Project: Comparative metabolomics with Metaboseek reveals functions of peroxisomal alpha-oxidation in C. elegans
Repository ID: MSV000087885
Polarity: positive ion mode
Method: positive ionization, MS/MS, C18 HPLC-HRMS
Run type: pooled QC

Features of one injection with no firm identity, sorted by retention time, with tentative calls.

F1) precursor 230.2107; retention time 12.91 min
Major (above 30% of base peak)	62.0605 [C2H8NO+]
Moderate (10-30%)	100.0756 [C5H10NO+]; 85.1012 [C6H13+]; 71.0858 [C5H11+]; 57.0704 [C4H9+]
Minor (below 10%)	230.2108 [C13H28NO2+ precursor]; 213.1848 [C13H25O2+]; 179.8561; 169.1584 [C11H21O+]; 126.9571
ID: Tentatively N-(2-hydroxyethyl)undecanamide, CCCCCCCCCCC(=O)NCCO or a related isomer (C13H27NO2, [M+H]+). Likely class: Organonitrogen compounds.
Possible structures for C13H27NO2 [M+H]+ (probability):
  N-(2-hydroxyethyl)undecanamide, CCCCCCCCCCC(=O)NCCO, p=0.63
  2-aminoethyl undecanoate, CCCCCCCCCCC(=O)OCCN, p=0.06
  none of these, p=0.31

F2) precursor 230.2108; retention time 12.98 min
Major (above 30% of base peak)	62.0605 [C2H8NO+]
Moderate (10-30%)	100.0756 [C5H10NO+]; 95.0854 [C7H11+]
Minor (below 10%)	230.2115 [C13H28NO2+ precursor]; 224.9597; 213.1847 [C13H25O2+]; 151.1479; 114.0910; 81.0701 [C6H9+]; 57.0705
ID: Tentatively N-(2-hydroxyethyl)undecanamide, CCCCCCCCCCC(=O)NCCO or a related isomer (C13H27NO2, [M+H]+).
Possible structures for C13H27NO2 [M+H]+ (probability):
  N-(2-hydroxyethyl)undecanamide, CCCCCCCCCCC(=O)NCCO, p=0.63
  2-aminoethyl undecanoate, CCCCCCCCCCC(=O)OCCN, p=0.06
  none of these, p=0.31

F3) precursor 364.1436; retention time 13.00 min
Major (above 30% of base peak)	364.1435 [C24H18N3O+ precursor]; 336.1485 [C23H18N3+]; 247.0860 [C16H11N2O+]; 219.0910 [C15H11N2+]
Moderate (10-30%)	266.2473
Minor (below 10%)	225.9615; 216.1450; 179.0924; 179.0840; 135.0903
ID: Ion C24H18N3O+, likely [M+H]+ of C24H17N3O; structure open. Likely class: Indoles and derivatives.
Possible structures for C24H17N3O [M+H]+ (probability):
  3,3-bis(1H-indol-2-yl)-1H-indol-2-one, O=C1Nc2ccccc2C1(c1cc2ccccc2[nH]1)c1cc2ccccc2[nH]1, p=0.13
  Trisindoline, O=C1Nc2ccccc2C1(c1c[nH]c2ccccc12)c1c[nH]c2ccccc12, p=0.13
  O=C1c2ccccc2NC1(c1c[nH]c2ccccc12)c1c[nH]c2ccccc12, p=0.04
  none of these, p=0.70

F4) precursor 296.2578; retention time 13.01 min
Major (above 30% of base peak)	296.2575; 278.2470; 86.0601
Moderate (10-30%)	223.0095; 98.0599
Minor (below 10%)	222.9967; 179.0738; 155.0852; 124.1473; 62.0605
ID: Neutral losses: H2O to 278.2470. Ranked ion formulas (unconfirmed): C18H34NO2+ (score 0.90, explains 36%). Top candidate: [M+H]+ of C18H33NO2. Assuming C18H34NO2+: fragment formulas: 278.2470 C18H32NO+, 98.0599 C5H8NO+, 86.0601 C4H8NO+, 62.0605 C2H8NO+. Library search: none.

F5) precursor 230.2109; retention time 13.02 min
Major (above 30% of base peak)	100.0755 [C5H10NO+]; 62.0604 [C2H8NO+]
Minor (below 10%)	230.2110 [C13H28NO2+ precursor]; 226.7654; 213.1838 [C13H25O2+]; 179.0846; 95.0854 [C7H11+]; 85.8816; 85.8786; 57.0703 [C4H9+]
ID: Tentatively N-(2-hydroxyethyl)undecanamide, CCCCCCCCCCC(=O)NCCO or a related isomer (C13H27NO2, [M+H]+). Likely class: Organonitrogen compounds.
Possible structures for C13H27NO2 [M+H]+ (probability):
  N-(2-hydroxyethyl)undecanamide, CCCCCCCCCCC(=O)NCCO, p=0.62
  2-aminoethyl undecanoate, CCCCCCCCCCC(=O)OCCN, p=0.06
  none of these, p=0.32

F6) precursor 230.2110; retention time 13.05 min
Major (above 30% of base peak)	100.0756 [C5H10NO+]; 62.0605 [C2H8NO+]
Minor (below 10%)	230.2108 [C13H28NO2+ precursor]; 225.0180; 213.1841 [C13H25O2+]; 114.0911 [C6H12NO+]; 95.0856 [C7H11+]; 71.0859 [C5H11+]; 69.0703; 57.0704 [C4H9+]
ID: Tentatively N-(2-hydroxyethyl)undecanamide, CCCCCCCCCCC(=O)NCCO or a related isomer (C13H27NO2, [M+H]+). Likely class: Organonitrogen compounds.
Possible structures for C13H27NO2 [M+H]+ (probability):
  N-(2-hydroxyethyl)undecanamide, CCCCCCCCCCC(=O)NCCO, p=0.64
  2-aminoethyl undecanoate, CCCCCCCCCCC(=O)OCCN, p=0.06
  none of these, p=0.30

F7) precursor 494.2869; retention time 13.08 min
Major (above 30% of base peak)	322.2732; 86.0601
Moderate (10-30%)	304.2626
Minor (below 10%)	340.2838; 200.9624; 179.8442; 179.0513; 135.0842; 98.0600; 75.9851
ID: By mass alone: 98.0600 C5H8NO+, 86.0601 C4H8NO+. No confident formula. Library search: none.

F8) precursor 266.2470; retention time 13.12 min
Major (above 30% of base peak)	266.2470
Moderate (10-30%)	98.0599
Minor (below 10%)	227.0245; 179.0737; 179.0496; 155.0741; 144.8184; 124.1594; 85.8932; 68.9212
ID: The ion is C17H32NO+.
